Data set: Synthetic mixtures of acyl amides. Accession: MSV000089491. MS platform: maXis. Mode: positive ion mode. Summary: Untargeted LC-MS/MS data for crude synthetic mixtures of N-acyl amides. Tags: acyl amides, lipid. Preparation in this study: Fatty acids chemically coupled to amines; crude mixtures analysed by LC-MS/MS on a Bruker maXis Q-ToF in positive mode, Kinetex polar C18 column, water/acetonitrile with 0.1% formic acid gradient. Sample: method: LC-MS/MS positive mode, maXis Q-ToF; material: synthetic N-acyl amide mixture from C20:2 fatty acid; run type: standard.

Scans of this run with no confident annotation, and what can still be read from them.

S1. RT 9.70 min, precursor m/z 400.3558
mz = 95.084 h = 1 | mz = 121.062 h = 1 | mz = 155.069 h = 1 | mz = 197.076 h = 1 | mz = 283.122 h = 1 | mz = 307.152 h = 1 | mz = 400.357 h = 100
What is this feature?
Composition C25H47NNaO+; not identified further. Another ion of the same compound would help confirm this.

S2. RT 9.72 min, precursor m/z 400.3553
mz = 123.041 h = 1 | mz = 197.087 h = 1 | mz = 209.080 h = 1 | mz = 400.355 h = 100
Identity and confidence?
Composition C25H47NNaO+; not identified further. Another ion of the same compound would help confirm this.

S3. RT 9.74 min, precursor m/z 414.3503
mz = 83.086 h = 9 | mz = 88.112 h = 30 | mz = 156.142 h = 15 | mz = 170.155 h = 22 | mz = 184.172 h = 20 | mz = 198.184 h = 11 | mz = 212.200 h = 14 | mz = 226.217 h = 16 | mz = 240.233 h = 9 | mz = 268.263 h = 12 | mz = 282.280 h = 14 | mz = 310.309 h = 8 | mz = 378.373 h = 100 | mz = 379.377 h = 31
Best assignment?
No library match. Formula: undetermined. Mass differences fit HCl to 378.373. By mass alone: 88.112 C5H14N+, 83.086 C6H11+.

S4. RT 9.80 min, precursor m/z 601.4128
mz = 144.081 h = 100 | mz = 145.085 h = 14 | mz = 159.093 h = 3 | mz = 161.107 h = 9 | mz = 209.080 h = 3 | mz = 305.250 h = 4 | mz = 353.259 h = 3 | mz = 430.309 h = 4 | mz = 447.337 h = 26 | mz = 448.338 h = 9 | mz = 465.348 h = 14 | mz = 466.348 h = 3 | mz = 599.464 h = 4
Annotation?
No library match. Formula: undetermined. By mass alone: 161.107 C10H13N2+.

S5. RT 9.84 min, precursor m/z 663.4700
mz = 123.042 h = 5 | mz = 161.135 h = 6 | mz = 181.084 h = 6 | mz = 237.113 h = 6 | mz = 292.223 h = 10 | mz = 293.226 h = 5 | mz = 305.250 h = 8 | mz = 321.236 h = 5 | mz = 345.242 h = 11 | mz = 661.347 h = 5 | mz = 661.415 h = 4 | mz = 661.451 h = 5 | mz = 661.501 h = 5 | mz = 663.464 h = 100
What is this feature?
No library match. Formula: undetermined.

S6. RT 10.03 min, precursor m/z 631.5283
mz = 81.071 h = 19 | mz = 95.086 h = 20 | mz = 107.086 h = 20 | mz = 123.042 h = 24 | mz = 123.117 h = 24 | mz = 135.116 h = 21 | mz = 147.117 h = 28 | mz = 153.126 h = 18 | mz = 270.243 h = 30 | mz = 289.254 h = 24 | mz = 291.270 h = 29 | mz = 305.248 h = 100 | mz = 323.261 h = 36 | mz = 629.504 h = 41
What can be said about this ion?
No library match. Formula: undetermined. By mass alone: 147.117 C11H15+, 123.117 C9H15+, 107.086 C8H11+, 95.086 C7H11+.

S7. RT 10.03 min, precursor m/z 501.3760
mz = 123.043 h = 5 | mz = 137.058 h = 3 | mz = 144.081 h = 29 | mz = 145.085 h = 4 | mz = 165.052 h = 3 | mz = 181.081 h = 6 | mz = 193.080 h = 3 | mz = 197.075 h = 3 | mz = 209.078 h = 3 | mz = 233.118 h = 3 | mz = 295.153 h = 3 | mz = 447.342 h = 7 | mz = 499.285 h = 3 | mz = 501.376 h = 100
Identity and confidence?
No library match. Formula: undetermined.

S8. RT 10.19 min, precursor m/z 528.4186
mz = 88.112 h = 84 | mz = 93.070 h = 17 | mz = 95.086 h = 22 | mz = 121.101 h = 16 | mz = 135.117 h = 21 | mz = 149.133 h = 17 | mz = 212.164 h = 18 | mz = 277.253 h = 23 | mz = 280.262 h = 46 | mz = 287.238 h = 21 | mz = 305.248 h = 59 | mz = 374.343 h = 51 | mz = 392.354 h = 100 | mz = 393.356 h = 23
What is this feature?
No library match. Formula: undetermined. By mass alone: 149.133 C11H17+, 135.117 C10H15+, 121.101 C9H13+, 95.086 C7H11+, 93.070 C7H9+, 88.112 C5H14N+.
